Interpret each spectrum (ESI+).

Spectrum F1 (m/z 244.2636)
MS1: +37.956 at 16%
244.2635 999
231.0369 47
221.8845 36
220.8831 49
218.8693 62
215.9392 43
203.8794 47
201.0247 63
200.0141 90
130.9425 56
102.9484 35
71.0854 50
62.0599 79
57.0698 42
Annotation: C15H34NO+; most likely C15H33NO as [M+H]+. No structure assigned. RT 873 s. Collision energy 32.

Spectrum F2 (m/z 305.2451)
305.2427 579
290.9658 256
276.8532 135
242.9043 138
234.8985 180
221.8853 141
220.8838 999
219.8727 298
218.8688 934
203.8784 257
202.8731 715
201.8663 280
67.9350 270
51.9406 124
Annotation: Ion formula C18H34NaO2+; adduct and structure open. This ion alone may not settle the call. Some main peaks are unassigned, so the spectrum may be mixed. The spectrum may be mixed. RT 874 s. Collision energy 32.

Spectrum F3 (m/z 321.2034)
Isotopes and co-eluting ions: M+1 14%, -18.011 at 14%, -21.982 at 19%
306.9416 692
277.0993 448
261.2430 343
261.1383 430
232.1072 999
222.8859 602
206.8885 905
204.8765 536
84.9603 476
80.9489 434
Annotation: Tentative composition C17H30NaO4+. This ion alone may not settle the call. RT 874 s. Collision energy 32.

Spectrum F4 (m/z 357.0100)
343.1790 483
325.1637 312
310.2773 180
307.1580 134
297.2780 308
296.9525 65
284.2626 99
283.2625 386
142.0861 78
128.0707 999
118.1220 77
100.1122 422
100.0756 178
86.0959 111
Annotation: Reads as inorganic or metal-containing ion. A better scan would help confirm this. The spectrum may be mixed. RT 874 s. Collision energy 32.

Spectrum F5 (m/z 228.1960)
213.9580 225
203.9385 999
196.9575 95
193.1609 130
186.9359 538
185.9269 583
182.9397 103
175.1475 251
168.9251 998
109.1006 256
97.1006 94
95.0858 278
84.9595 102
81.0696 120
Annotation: Tentative composition C13H26NO2+. The call may need more than this one scan. Some main peaks are unassigned, so the spectrum may be mixed. The spectrum may be mixed. RT 874 s. Collision energy 32.

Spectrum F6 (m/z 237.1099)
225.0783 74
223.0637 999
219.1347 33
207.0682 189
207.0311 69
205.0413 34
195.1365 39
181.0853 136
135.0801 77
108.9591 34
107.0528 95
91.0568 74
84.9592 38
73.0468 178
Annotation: Reads as siloxane background ion. The spectrum may be mixed. RT 874 s. Collision energy 32.

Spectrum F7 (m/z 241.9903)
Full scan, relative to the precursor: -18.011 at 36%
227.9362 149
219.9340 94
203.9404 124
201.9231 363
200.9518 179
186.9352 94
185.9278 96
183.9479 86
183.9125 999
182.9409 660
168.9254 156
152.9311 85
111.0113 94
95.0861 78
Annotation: Reads as inorganic or metal-containing ion. RT 874 s. Collision energy 32.

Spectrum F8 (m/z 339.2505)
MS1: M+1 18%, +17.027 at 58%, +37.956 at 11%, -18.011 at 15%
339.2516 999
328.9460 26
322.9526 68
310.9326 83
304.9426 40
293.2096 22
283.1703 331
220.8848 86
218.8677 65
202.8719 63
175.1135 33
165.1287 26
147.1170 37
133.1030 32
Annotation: Ion formula C18H36NaO4+; adduct and structure open. This ion alone may not settle the call. RT 875 s. Collision energy 32.

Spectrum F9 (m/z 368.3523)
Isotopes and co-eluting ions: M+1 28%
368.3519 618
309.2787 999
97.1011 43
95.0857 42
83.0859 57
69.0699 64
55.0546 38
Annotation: A weak lead: FA 18:1 ester of choline, C23H46NO2, [M]+. RT 875 s. Collision energy 32.
Assigned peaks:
- 368.3519 C23H46NO2+ (precursor)
- 309.2787 C20H37O2+ (C3H9N lost)
- 97.1011 C7H13+
- 95.0857 C7H11+
- 83.0859 C6H11+
- 69.0699 C5H9+

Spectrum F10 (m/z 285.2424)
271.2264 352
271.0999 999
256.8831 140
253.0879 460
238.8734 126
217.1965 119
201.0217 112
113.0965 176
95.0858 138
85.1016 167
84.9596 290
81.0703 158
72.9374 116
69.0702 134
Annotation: C17H33O3+; most likely C17H32O3 as [M+H]+. No structure assigned. Some main peaks are unassigned, so the spectrum may be mixed. The spectrum may be mixed. RT 875 s. Collision energy 32.

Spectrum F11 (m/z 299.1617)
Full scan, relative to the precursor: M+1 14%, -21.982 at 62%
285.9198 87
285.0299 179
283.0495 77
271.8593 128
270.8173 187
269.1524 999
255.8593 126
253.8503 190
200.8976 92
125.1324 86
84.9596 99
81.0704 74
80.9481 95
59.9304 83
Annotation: Neutral losses: CH2O to 269.1524. Fragments with one fitting formula: 125.1324 C9H17+, 81.0704 C6H9+. RT 875 s. Collision energy 32.

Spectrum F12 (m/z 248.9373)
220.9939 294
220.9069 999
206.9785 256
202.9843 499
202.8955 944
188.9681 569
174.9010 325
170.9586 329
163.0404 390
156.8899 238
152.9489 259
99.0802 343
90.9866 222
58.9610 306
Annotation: Reads as inorganic or metal-containing ion. The spectrum may be mixed. RT 876 s. Collision energy 32.

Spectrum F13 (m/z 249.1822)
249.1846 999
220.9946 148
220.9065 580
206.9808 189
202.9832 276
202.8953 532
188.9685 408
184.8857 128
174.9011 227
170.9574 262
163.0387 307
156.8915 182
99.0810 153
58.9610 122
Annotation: Reads as inorganic or metal-containing ion. The spectrum may be mixed. RT 876 s. Collision energy 32.

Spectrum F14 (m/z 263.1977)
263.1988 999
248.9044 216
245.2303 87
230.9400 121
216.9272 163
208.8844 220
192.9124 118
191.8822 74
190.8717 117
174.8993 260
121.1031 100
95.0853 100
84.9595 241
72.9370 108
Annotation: Reads as inorganic or metal-containing ion. A better scan would help confirm this. The spectrum may be mixed. RT 876 s. Collision energy 32.

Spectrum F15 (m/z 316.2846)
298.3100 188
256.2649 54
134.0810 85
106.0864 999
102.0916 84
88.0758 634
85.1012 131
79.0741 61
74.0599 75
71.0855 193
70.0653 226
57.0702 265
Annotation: C18H38NO3+; most likely C18H37NO3 as [M+H]+. No structure assigned. The spectrum may be mixed. RT 876 s. Collision energy 32.
Chance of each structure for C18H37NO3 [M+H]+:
- N,N-bis(2-hydroxyethyl)tetradecanamide, CCCCCCCCCCCCCC(=O)N(CCO)CCO: 25%
- none of these: 75%
Assigned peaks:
- 134.0810 C5H12NO3+
- 106.0864 C4H12NO2+
- 102.0916 C5H12NO+
- 88.0758 C4H10NO+
- 85.1012 C6H13+
- 74.0599 C3H8NO+
- 71.0855 C5H11+
- 70.0653 C4H8N+
- 57.0702 C4H9+

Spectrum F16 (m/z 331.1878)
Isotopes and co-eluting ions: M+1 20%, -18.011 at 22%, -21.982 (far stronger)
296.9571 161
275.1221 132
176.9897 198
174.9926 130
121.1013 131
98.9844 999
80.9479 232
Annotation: Tentative composition C18H28NaO4+. A better scan would help confirm this. RT 876 s. Collision energy 32.
Assigned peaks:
- 121.1013 C9H13+

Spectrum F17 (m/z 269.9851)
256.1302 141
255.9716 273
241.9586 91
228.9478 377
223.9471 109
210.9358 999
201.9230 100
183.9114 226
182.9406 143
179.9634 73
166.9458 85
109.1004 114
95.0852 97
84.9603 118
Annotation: Reads as inorganic or metal-containing ion. RT 876 s. Collision energy 32.

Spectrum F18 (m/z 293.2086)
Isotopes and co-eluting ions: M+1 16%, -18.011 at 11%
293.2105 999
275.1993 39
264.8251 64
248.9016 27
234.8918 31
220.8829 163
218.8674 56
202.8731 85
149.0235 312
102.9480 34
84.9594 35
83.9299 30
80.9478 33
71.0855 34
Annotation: Reads as inorganic or metal-containing ion. A better scan would help confirm this. RT 876 s. Collision energy 32.

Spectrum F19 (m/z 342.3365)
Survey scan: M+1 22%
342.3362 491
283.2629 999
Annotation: Tentatively hexadecanoylcholine, CCCCCCCCCCCCCCCC(=O)OCC[N+](C)(C)C or a related isomer (C21H44NO2, [M]+). Likely class: Organonitrogen compounds. RT 876 s. Collision energy 32.
Chance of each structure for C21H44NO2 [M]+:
- hexadecanoylcholine, CCCCCCCCCCCCCCCC(=O)OCC[N+](C)(C)C: 41%
- none of these: 59%
Assigned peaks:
- 342.3362 C21H44NO2+ (precursor)
- 283.2629 C18H35O2+ (C3H9N lost)

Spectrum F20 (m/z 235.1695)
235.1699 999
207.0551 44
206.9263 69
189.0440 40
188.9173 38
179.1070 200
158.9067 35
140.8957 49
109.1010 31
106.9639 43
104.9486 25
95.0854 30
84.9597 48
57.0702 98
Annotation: Ion formula C15H23O2+; adduct and structure open. The spectrum may be mixed. RT 877 s. Collision energy 32.

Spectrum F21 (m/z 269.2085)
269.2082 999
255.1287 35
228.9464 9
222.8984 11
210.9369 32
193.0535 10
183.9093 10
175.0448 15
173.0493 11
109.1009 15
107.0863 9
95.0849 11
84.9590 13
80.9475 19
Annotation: Unknown. The spectrum may be mixed. RT 877 s. Collision energy 32.

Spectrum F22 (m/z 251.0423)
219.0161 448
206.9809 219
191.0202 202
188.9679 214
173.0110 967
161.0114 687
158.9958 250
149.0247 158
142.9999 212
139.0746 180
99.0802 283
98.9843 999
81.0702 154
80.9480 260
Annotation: Reads as metal adduct ion. The spectrum may be mixed. RT 877 s. Collision energy 32.

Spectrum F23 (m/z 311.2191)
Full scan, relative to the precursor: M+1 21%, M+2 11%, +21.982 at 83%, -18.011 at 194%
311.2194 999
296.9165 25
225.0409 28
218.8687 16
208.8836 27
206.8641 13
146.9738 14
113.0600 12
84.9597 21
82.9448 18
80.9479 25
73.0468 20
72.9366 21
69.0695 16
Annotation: Tentative composition C16H32NaO4+. A better scan would help confirm this. RT 877 s. Collision energy 32.

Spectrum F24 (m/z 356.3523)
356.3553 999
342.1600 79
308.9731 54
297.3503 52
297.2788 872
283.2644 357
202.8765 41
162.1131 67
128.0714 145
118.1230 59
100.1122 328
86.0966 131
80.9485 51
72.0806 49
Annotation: Neutral losses: C3H9N to 297.2788. Fragments with one fitting formula: 118.1230 C6H16NO+, 100.1122 C6H14N+, 86.0966 C5H12N+, 72.0806 C4H10N+. The spectrum may be mixed. RT 877 s. Collision energy 32.

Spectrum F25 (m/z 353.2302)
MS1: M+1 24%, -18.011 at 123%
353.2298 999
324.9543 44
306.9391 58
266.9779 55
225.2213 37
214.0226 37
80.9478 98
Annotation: Tentative composition C18H34NaO5+. This ion alone may not settle the call. RT 878 s. Collision energy 32.

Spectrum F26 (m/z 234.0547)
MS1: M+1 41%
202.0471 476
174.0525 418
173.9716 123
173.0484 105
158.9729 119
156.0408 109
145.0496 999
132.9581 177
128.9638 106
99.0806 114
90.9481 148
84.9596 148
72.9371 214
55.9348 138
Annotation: Fragments with one fitting formula: 145.0496 C6H9O4+, 99.0806 C6H11O+. RT 878 s. Collision energy 32.

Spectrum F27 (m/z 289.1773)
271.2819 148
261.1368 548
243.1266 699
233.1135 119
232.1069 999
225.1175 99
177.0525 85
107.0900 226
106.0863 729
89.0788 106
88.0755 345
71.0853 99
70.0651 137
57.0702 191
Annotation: Fragments with one fitting formula: 106.0863 C4H12NO2+, 88.0755 C4H10NO+, 71.0853 C5H11+, 70.0651 C4H8N+, 57.0702 C4H9+. The spectrum may be mixed. RT 878 s. Collision energy 32.

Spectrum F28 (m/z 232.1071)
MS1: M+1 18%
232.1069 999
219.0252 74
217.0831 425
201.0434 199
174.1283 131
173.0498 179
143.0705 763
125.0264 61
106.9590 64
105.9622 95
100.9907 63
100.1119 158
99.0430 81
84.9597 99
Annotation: Fragments with one fitting formula: 100.1119 C6H14N+. RT 878 s. Collision energy 32.

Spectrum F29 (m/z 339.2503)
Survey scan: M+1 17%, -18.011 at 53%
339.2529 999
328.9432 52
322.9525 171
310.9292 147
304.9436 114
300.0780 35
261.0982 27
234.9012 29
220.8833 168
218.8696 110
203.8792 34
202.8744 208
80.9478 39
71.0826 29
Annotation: Tentative composition C24H33O+. The selected precursor is its M+2 isotope peak. RT 879 s. Collision energy 32.

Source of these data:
Source: Homo sapiens
MS platform: Thermo Q Exactive HF-X Orbitrap
Run type: standard
Material: NIST SRM 1950 blood plasma
Run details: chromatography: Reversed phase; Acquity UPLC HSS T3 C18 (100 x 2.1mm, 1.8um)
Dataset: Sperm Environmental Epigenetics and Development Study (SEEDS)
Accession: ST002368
